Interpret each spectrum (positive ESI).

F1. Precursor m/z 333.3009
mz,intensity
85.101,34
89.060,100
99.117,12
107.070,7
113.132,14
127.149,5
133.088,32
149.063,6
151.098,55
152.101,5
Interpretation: Likely formula C19H40O4 ([M+H]+, ion C19H41O4+). Class: Organooxygen compounds. A better scan would help confirm this. (p = 0.91). Elutes at 364 s.
Ranked candidates for C19H40O4 [M+H]+: 2-[2-(2-tridecoxyethoxy)ethoxy]ethanol, CCCCCCCCCCCCCOCCOCCOCCO (0.42); 2-[2-[2-(2-pentyloctoxy)ethoxy]ethoxy]ethanol, CCCCCCC(CCCCC)COCCOCCOCCO (0.03); not listed (0.55)
Peaks: 85.101 = C6H13+; 99.117 = C7H15+; 107.070 = C4H11O3+; 113.132 = C8H17+; 127.149 = C9H19+

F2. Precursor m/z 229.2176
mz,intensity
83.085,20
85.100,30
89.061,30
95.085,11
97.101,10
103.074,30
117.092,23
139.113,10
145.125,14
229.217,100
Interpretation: Ion formula C14H29O2+; adduct and structure open. A better scan would help confirm this. Elutes at 385 s.

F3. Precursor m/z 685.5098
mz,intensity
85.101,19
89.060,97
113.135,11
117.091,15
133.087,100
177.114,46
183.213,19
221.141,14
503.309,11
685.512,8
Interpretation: Tentatively CCCCCCCCCCCCCOCCOCCOCCOCCOCCOCCOCCOCCOCCOCCOCCO or a related isomer (C35H72O12, [M+H]+). Class: Organooxygen compounds. (p = 0.51). Elutes at 365 s.
Ranked candidates for C35H72O12 [M+H]+: CCCCCCCCCCCCCOCCOCCOCCOCCOCCOCCOCCOCCOCCOCCOCCO (0.37); CC(C)CCCCCCCCCCOCCOCCOCCOCCOCCOCCOCCOCCOCCOCCOCCO (0.04); not listed (0.59)
Peaks: 85.101 = C6H13+; 89.060 = C4H9O2+; 117.091 = C6H13O2+; 133.087 = C6H13O3+; 177.114 = C8H17O4+; 503.309 = C22H47O12+ (loss of C13H26); 685.512 = precursor

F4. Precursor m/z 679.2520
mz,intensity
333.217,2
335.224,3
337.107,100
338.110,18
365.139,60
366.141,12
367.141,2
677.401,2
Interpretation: Candidate ion formulas, none certain: C35H39N2O12+ (score 0.23, explains 80%). Elutes at 315 s.

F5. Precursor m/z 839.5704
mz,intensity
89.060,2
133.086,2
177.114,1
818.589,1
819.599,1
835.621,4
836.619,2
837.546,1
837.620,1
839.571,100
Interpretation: Best ion formula, uncertain: C41H84NaO15+. Another ion of the same compound would help confirm this. Elutes at 350 s.

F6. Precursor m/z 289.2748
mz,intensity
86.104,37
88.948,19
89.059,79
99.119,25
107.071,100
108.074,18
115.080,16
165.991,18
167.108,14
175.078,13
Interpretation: Best ion formula, uncertain: C17H37O3+. Much of the strong signal is not assigned to this ion. Elutes at 381 s.

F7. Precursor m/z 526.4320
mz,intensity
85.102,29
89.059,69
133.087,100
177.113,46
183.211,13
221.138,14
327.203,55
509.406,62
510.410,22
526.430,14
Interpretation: Best ion formula, uncertain: C27H60NO8+. Class: Organooxygen compounds. (p = 0.59). Elutes at 363 s.
Peaks: 85.102 = C6H13+; 183.211 = C13H27+; 327.203 = C14H31O8+ (loss of C13H29N); 509.406 = C27H57O8+ (loss of NH3); 526.430 = precursor

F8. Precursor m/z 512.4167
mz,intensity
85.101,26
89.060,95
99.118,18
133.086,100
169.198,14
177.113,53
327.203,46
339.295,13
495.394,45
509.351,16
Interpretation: Likely formula C26H54O8 ([M+NH4]+, ion C26H58NO8+). Class: Organooxygen compounds. (p = 0.81). Elutes at 346 s.
Ranked candidates for C26H54O8 [M+NH4]+: Dodecylheptaglycol, CCCCCCCCCCCCOCCOCCOCCOCCOCCOCCOCCO (0.38); not listed (0.62)
Peaks: 85.101 = C6H13+; 89.060 = C4H9O2+; 99.118 = C7H15+; 133.086 = C6H13O3+; 177.113 = C8H17O4+; 327.203 = C14H31O8+ (loss of C12H27N)

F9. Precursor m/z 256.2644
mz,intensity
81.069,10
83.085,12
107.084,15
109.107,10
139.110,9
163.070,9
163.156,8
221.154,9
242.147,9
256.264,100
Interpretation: Best ion formula, uncertain: C16H34NO+. Elutes at 394 s.

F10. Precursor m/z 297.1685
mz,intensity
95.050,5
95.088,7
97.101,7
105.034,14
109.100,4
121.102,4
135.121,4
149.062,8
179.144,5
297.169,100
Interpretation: Fragments with one fitting formula: 121.102 C9H13+, 97.101 C7H13+. Elutes at 319 s.

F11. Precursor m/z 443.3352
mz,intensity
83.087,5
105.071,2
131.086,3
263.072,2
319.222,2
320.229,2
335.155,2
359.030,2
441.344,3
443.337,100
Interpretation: Best ion formula, uncertain: C23H48NaO6+. Another ion of the same compound would help confirm this. Elutes at 390 s.

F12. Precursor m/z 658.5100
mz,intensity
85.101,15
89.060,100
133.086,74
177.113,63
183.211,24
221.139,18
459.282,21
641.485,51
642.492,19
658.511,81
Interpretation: Tentatively C13-Alcohol-10-ethoxylate, CCCCCCCCCCCCCOCCOCCOCCOCCOCCOCCOCCOCCOCCOCCO or a related isomer (C33H68O11, [M+NH4]+). Class: Organooxygen compounds. (p = 0.52). Elutes at 374 s.
Ranked candidates for C33H68O11 [M+NH4]+: C13-Alcohol-10-ethoxylate, CCCCCCCCCCCCCOCCOCCOCCOCCOCCOCCOCCOCCOCCOCCO (0.40); CC(C)CCCCCCCCCCOCCOCCOCCOCCOCCOCCOCCOCCOCCOCCO (0.07); not listed (0.53)
Peaks: 85.101 = C6H13+; 89.060 = C4H9O2+; 133.086 = C6H13O3+; 177.113 = C8H17O4+; 183.211 = C13H27+; 221.139 = C10H21O5+; 459.282 = C20H43O11+ (loss of C13H29N); 641.485 = C33H69O11+ (loss of NH3); 658.511 = precursor

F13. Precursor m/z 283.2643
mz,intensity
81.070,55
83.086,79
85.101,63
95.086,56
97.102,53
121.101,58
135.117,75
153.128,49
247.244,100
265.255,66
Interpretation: Ion formula C18H35O2+; adduct and structure open. (p = 1.00). Elutes at 348 s.
Peaks: 81.070 = C6H9+; 83.086 = C6H11+; 85.101 = C6H13+ (loss of C12H22O2); 95.086 = C7H11+ (loss of C11H24O2); 97.102 = C7H13+ (loss of C11H22O2); 121.101 = C9H13+ (loss of C9H22O2); 135.117 = C10H15+ (loss of C8H20O2); 153.128 = C10H17O+ (loss of C8H18O)

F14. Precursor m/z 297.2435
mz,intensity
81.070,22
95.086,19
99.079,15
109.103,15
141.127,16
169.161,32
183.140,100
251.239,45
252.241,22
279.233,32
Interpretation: Ion formula C18H33O3+; adduct and structure open. A better scan would help confirm this. Elutes at 344 s.

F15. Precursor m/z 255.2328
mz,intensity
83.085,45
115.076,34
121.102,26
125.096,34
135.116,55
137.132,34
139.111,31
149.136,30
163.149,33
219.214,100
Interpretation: Ion formula C16H31O2+; adduct and structure open. Elutes at 396 s.

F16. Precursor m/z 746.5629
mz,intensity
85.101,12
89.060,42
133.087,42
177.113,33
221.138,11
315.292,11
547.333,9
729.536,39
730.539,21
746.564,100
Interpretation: Best ion formula, uncertain: C37H80NO13+. (p = 0.53). Elutes at 354 s.
Peaks: 85.101 = C6H13+; 89.060 = C4H9O2+; 133.087 = C6H13O3+; 177.113 = C8H17O4+; 221.138 = C10H21O5+; 315.292 = C22H37N+•; 547.333 = C24H51O13+ (loss of C13H29N); 729.536 = C37H77O13+ (loss of NH3); 746.564 = precursor

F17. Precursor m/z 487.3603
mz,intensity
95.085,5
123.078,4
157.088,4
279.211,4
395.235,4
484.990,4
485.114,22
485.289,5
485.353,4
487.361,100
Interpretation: Fragments with one fitting formula: 95.085 C7H11+. Elutes at 390 s.

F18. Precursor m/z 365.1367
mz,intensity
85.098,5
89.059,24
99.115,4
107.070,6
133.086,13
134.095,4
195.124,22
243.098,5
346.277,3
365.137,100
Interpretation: Ion formula C20H22NaO5+; adduct and structure open. Another ion of the same compound would help confirm this. Elutes at 346 s.

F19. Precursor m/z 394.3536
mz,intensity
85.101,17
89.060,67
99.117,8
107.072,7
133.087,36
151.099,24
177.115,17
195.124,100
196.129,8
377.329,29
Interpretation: Likely formula C21H44O5 ([M+NH4]+, ion C21H48NO5+). Class: Organooxygen compounds. A better scan would help confirm this. (p = 0.91). Elutes at 381 s.
Ranked candidates for C21H44O5 [M+NH4]+: 2-[2-[2-(2-tridecoxyethoxy)ethoxy]ethoxy]ethanol, CCCCCCCCCCCCCOCCOCCOCCOCCO (0.12); 2-[2-[2-(2-tridecan-7-yloxyethoxy)ethoxy]ethoxy]ethanol, CCCCCCC(CCCCCC)OCCOCCOCCOCCO (0.06); CCCCCCCCCCCC(C)OCCOCCOCCOCCO (in silico) (0.04); not listed (0.78)
Peaks: 85.101 = C6H13+; 99.117 = C7H15+; 377.329 = C21H45O5+ (loss of NH3)

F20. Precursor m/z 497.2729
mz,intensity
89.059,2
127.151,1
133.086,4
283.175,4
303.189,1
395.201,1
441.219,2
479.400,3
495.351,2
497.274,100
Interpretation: Best ion formula, uncertain: C24H42NaO9+. Another ion of the same compound would help confirm this. Elutes at 385 s.

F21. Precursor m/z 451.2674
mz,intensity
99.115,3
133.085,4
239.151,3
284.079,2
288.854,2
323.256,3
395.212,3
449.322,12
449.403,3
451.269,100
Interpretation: Unassigned. Elutes at 394 s.

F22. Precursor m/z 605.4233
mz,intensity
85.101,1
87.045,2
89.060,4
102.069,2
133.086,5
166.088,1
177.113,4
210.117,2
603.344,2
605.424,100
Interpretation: Tentatively Polidocanol, CCCCCCCCCCCCOCCOCCOCCOCCOCCOCCOCCOCCOCCO or a related isomer (C30H62O10, [M+Na]+). A better scan would help confirm this. (p = 0.55). Elutes at 344 s.
Ranked candidates for C30H62O10 [M+Na]+: Polidocanol, CCCCCCCCCCCCOCCOCCOCCOCCOCCOCCOCCOCCOCCO (0.55); not listed (0.45)
Peaks: 85.101 = C6H13+; 87.045 = C4H7O2+; 89.060 = C4H9O2+; 133.086 = C6H13O3+; 177.113 = C8H17O4+; 605.424 = precursor

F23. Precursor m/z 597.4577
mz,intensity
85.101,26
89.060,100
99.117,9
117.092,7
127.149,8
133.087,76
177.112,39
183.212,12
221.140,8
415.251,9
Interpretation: Likely formula C31H64O10 ([M+H]+, ion C31H65O10+). Class: Organooxygen compounds. (p = 0.83). Elutes at 367 s.
Ranked candidates for C31H64O10 [M+H]+: CCCCCCCCCCCCCOCCOCCOCCOCCOCCOCCOCCOCCOCCO (0.35); CCCCCCCCCCC(C)COCCOCCOCCOCCOCCOCCOCCOCCOCCO (0.04); CC(C)CCCCCCCCCCOCCOCCOCCOCCOCCOCCOCCOCCOCCO (0.04); CCCCCCCC(CCCCC)OCCOCCOCCOCCOCCOCCOCCOCCOCCO (0.03); not listed (0.54)
Peaks: 85.101 = C6H13+; 89.060 = C4H9O2+; 99.117 = C7H15+; 117.092 = C6H13O2+; 127.149 = C9H19+; 133.087 = C6H13O3+; 177.112 = C8H17O4+; 221.140 = C10H21O5+

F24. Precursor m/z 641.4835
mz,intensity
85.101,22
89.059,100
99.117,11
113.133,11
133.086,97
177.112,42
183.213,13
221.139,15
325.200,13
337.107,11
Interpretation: Tentatively C13-Alcohol-10-ethoxylate, CCCCCCCCCCCCCOCCOCCOCCOCCOCCOCCOCCOCCOCCOCCO or a related isomer (C33H68O11, [M+H]+). Class: Organooxygen compounds. (p = 0.51). Elutes at 367 s.
Ranked candidates for C33H68O11 [M+H]+: C13-Alcohol-10-ethoxylate, CCCCCCCCCCCCCOCCOCCOCCOCCOCCOCCOCCOCCOCCOCCO (0.34); CC(C)CCCCCCCCCCOCCOCCOCCOCCOCCOCCOCCOCCOCCOCCO (0.03); not listed (0.63)
Peaks: 85.101 = C6H13+; 89.059 = C4H9O2+; 99.117 = C7H15+; 113.133 = C8H17+; 133.086 = C6H13O3+; 177.112 = C8H17O4+; 221.139 = C10H21O5+

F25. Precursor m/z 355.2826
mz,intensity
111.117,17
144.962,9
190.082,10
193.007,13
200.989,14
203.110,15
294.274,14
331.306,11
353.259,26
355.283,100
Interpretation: Best ion formula, uncertain: C19H40NaO4+. Another ion of the same compound would help confirm this. Elutes at 393 s.

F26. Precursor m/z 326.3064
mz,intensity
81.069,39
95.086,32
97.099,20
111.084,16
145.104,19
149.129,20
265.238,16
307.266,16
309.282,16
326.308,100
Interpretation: Ion formula C20H40NO2+; adduct and structure open. Elutes at 382 s.

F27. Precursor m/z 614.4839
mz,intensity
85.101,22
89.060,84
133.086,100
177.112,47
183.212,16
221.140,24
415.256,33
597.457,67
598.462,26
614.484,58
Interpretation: Tentatively CCCCCCCCCCCCCOCCOCCOCCOCCOCCOCCOCCOCCOCCO or a related isomer (C31H64O10, [M+NH4]+). Class: Organooxygen compounds. (p = 0.51). Elutes at 367 s.
Ranked candidates for C31H64O10 [M+NH4]+: CCCCCCCCCCCCCOCCOCCOCCOCCOCCOCCOCCOCCOCCO (0.37); CC(C)CCCCCCCCCCOCCOCCOCCOCCOCCOCCOCCOCCOCCO (0.06); CCCCCCCCCCC(C)COCCOCCOCCOCCOCCOCCOCCOCCOCCO (0.04); not listed (0.53)
Peaks: 85.101 = C6H13+; 89.060 = C4H9O2+; 133.086 = C6H13O3+; 177.112 = C8H17O4+; 183.212 = C13H27+; 415.256 = C18H39O10+ (loss of C13H29N); 597.457 = C31H65O10+ (loss of NH3); 614.484 = precursor

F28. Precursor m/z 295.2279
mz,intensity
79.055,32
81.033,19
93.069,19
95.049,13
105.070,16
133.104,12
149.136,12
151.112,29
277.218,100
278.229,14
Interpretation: Ion formula C18H31O3+; adduct and structure open. Elutes at 331 s.

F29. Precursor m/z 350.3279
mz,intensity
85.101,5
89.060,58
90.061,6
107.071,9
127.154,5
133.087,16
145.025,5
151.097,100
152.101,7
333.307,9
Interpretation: Likely formula C19H40O4 ([M+NH4]+, ion C19H44NO4+). A better scan would help confirm this. (p = 0.77). Elutes at 381 s.
Ranked candidates for C19H40O4 [M+NH4]+: 2-[2-(2-tridecoxyethoxy)ethoxy]ethanol, CCCCCCCCCCCCCOCCOCCOCCO (0.35); not listed (0.65)
Peaks: 85.101 = C6H13+; 107.071 = C4H11O3+; 151.097 = C6H15O4+ (loss of C13H29N)

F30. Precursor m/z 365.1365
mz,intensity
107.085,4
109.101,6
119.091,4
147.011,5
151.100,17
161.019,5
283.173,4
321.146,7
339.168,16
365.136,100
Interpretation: Best ion formula, uncertain: C20H22NaO5+. A better scan would help confirm this. Elutes at 386 s.

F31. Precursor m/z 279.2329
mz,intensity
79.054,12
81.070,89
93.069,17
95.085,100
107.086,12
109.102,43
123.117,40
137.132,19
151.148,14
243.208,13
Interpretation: Probably FA 18:3, C18H30O2, as [M+H]+. (p = 0.81). Elutes at 312 s.
Peaks: 79.054 = C6H7+; 81.070 = C6H9+ (loss of C12H22O2); 95.085 = C7H11+ (loss of C11H20O2); 107.086 = C8H11+ (loss of C10H20O2); 109.102 = C8H13+ (loss of C10H18O2); 123.117 = C9H15+ (loss of C9H16O2); 137.132 = C10H17+ (loss of C8H14O2); 151.148 = C11H19+ (loss of C7H12O2)

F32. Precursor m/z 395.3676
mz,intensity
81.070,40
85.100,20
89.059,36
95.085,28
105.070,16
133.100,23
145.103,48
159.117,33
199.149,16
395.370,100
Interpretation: Ion formula C29H47+; adduct and structure open. A better scan would help confirm this. Elutes at 386 s.

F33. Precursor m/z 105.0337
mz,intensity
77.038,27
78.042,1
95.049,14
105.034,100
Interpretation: Ion formula C7H5O+; adduct and structure open. A better scan would help confirm this. (p = 0.93). Elutes at 324 s.
Ranked candidates for C7H4O [M+H]+: bicyclo[3.1.0]hexa-1,3,5-triene-2-carbaldehyde, O=Cc1ccc2cc1-2 (0.11); bicyclo[2.2.1]hepta-1(6),3,5-trien-2-one, O=C1C=C2C=C=C1C2 (0.06); hept-1-en-3,5-diyn-1-one, CC#CC#CC=C=O (0.05); not listed (0.78)
Peaks: 77.038 = C6H5+ (loss of CO); 105.034 = precursor

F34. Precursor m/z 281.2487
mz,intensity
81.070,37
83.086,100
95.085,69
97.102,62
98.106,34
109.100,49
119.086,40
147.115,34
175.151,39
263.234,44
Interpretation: Ion formula C18H33O2+; adduct and structure open. A better scan would help confirm this. Elutes at 328 s.

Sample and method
Source: Homo sapiens
Acquired on: maXis
This injection: extract: ethanol extraction; material: stool; recent antibiotic use: Never; clinical group: rotavirus vaccine non-responder
Project: CMI - UVA Fecal Metabolomics 10.11.2018
MassIVE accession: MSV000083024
